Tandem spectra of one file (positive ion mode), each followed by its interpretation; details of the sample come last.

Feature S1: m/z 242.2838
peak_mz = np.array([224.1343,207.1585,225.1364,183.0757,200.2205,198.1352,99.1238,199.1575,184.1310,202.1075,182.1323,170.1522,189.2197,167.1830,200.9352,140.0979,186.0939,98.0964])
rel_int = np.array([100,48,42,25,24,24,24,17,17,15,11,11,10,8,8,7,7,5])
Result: Best ion formula, uncertain: C16H36N+. Much of the strong signal is not assigned to this ion. RT 1498 s.

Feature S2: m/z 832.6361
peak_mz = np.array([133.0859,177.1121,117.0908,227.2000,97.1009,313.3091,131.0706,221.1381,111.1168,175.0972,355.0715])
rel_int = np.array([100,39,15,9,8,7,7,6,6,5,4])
label = ["C6H13O3+","C8H17O4+","C6H13O2+","C14H27O2+","C7H13+","C20H41O2+","C6H11O3+","C10H21O5+","C8H15+","C8H15O4+",""]
Result: Tentatively CCCCCCCCCCCCCCCCOCCOCCOCCOCCOCCOCCOCCOCCOCCOCCOCCOCCOCCO or a related isomer (C42H86O14, [M+NH4]+). Class: Organooxygen compounds. Estimated probability 0.52. RT 1503 s.
Chance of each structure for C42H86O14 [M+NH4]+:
CCCCCCCCCCCCCCCCOCCOCCOCCOCCOCCOCCOCCOCCOCCOCCOCCOCCOCCO: 48%
something else: 52%

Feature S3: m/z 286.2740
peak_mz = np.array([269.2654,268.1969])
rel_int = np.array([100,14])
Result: Best ion formula, uncertain: C17H36NO2+. Much of the strong signal is not assigned to this ion. RT 1508 s.

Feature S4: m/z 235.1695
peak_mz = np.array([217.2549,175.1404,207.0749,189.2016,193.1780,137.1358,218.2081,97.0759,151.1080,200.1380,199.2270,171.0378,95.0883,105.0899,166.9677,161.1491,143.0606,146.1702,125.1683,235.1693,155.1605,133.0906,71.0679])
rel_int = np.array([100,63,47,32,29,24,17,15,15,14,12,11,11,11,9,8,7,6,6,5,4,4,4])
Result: No formula scored well. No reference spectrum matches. RT 1511 s.

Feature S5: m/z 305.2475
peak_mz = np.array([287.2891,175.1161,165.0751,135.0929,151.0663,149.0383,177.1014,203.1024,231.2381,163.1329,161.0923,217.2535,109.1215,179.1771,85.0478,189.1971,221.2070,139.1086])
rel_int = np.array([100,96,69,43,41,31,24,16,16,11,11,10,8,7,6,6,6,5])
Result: Composition C20H33O2+; not identified further. This scan alone may not settle the call. Much of the strong signal is not assigned to this ion. RT 1515 s.

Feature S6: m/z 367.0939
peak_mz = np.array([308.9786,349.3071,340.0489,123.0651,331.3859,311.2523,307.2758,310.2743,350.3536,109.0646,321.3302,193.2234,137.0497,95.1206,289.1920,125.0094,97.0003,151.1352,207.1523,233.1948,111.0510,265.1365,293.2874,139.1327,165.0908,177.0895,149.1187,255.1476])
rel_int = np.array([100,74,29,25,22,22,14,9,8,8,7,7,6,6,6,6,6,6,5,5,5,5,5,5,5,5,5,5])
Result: Fragments with one fitting formula: 123.0651 C4H11O4+, 109.0646 C7H9O+. No formula scored well. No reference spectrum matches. RT 1519 s.

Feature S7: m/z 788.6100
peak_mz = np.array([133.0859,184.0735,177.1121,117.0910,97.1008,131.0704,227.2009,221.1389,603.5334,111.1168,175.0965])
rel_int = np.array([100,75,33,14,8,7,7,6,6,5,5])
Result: Fragments with one fitting formula: 133.0859 C6H13O3+, 131.0704 C6H11O3+, 117.0910 C6H13O2+, 97.1008 C7H13+. Often a marker: 133.0859 (polyethylene glycol unit); isomers are possible. No formula scored well. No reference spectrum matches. RT 1524 s.

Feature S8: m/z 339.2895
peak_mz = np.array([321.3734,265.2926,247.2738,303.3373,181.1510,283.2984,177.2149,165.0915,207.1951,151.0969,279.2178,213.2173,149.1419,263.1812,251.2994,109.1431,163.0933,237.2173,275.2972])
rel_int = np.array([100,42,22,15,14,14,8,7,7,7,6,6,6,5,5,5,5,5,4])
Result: Composition C21H39O3+; not identified further. This scan alone may not settle the call. Much of the strong signal is not assigned to this ion. RT 1526 s.

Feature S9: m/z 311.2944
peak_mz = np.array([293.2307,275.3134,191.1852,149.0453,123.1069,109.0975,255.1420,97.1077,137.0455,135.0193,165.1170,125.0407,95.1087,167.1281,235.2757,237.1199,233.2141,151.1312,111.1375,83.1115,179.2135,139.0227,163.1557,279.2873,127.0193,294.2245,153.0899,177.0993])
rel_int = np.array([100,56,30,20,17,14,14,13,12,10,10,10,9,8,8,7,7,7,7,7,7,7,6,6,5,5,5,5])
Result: Best ion formula, uncertain: C20H39O2+. Much of the strong signal is not assigned to this ion. RT 1528 s.

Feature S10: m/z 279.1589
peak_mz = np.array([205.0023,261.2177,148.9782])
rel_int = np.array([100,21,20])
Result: Composition C16H23O4+; not identified further. This scan alone may not settle the call. Much of the strong signal is not assigned to this ion. RT 1531 s.

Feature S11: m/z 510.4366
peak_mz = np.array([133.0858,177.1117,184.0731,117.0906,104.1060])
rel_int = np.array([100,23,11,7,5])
label = ["","","","C6H13O2+",""]
Result: C27H60NO7+; most likely C27H56O7 as [M+NH4]+. No structure assigned. Estimated probability 0.89. RT 1535 s.
Chance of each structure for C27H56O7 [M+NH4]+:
CCCCCCCCCCCCCCCOCCOCCOCCOCCOCCOCCO: 53%
CC(C)CCCC(C)CCCC(C)CCOCCOCCOCCOCCOCCOCCO: 5%
something else: 42%

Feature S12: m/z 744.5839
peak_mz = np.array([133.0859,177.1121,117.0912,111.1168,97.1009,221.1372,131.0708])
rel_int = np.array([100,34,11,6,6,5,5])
label = ["C6H13O3+","C8H17O4+","C6H13O2+","C8H15+","C7H13+","","C6H11O3+"]
Result: Tentatively CCCCCCCCCCCCCCCCOCCOCCOCCOCCOCCOCCOCCOCCOCCOCCOCCO or a related isomer (C38H78O12, [M+NH4]+). Estimated probability 0.53. RT 1541 s.
Chance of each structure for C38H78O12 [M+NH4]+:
CCCCCCCCCCCCCCCCOCCOCCOCCOCCOCCOCCOCCOCCOCCOCCOCCO: 36%
something else: 64%

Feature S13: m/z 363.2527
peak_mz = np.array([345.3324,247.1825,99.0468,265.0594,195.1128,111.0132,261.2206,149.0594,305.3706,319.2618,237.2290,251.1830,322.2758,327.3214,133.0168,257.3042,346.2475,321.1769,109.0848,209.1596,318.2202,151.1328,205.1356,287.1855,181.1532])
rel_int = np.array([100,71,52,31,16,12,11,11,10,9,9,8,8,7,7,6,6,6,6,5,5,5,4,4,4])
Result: Best ion formula, uncertain: C22H35O4+. Much of the strong signal is not assigned to this ion. RT 1549 s.

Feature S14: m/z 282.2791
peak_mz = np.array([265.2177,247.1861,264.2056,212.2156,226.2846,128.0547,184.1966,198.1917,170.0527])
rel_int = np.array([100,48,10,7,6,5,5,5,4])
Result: Best ion formula, uncertain: C18H36NO+. Much of the strong signal is not assigned to this ion. RT 1552 s.

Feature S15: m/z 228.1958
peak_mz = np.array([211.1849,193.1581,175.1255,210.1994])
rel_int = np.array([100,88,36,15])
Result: Best ion formula, uncertain: C13H26NO2+. Much of the strong signal is not assigned to this ion. RT 1560 s.

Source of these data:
Species: Homo sapiens
Mass spectrometer: LTQ Orbitrap Velos
Material: primary lung fibroblasts
Method: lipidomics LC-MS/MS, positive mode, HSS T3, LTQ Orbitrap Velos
Treatment: mock infection (no virus)
Time: 0 h
Title: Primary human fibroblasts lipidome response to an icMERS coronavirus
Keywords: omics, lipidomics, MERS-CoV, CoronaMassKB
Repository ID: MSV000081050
